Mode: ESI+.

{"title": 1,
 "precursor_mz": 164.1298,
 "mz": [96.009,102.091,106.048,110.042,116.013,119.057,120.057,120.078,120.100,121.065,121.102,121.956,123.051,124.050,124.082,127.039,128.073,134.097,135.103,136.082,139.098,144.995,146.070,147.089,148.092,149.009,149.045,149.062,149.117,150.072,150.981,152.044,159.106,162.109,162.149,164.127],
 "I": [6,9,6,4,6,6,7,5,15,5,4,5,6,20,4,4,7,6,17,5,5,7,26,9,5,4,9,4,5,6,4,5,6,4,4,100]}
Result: Not annotated. Elutes at 17 s.

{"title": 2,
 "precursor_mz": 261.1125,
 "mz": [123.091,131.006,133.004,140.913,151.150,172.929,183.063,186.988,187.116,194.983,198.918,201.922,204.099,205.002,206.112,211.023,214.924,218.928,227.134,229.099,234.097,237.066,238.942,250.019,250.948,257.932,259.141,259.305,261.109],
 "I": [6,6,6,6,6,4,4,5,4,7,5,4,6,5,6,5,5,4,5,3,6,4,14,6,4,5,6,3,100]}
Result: Losses from the precursor: C6H6 to 183.063. Elutes at 349 s.

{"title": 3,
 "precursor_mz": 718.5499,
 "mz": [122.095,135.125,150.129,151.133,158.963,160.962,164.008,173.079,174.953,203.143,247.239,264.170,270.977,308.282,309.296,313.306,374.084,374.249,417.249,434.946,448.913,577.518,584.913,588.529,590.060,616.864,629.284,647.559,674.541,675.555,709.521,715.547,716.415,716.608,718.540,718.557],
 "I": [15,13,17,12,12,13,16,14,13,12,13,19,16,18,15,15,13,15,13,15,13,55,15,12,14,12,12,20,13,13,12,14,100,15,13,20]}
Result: Ion formula probably C39H77NO8P+. This scan alone may not settle the call. Elutes at 820 s.

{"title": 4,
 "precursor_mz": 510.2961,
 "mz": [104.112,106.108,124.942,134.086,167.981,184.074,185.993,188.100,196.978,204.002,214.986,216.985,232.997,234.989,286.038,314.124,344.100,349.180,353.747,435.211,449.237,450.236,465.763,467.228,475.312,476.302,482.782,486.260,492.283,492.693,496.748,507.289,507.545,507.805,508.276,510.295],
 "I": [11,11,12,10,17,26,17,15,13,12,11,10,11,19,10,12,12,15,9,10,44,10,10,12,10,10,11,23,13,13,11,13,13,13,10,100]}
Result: Losses from the precursor: H2O to 492.283, H2S to 476.302. Elutes at 571 s.

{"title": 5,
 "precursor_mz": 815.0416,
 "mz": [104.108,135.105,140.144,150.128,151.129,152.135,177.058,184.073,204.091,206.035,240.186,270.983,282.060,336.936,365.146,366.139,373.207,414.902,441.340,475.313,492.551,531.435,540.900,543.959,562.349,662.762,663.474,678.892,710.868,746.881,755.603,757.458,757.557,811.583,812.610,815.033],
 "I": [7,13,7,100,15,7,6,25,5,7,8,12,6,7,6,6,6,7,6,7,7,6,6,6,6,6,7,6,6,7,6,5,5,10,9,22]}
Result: By mass alone: 150.128 C10H16N+, 140.144 C9H18N+, 104.108 C5H14NO+. Elutes at 845 s.

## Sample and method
Source given for the study: mixed oral bacterial isolates
Instrument: maXis
Material: biofilm extract
Title: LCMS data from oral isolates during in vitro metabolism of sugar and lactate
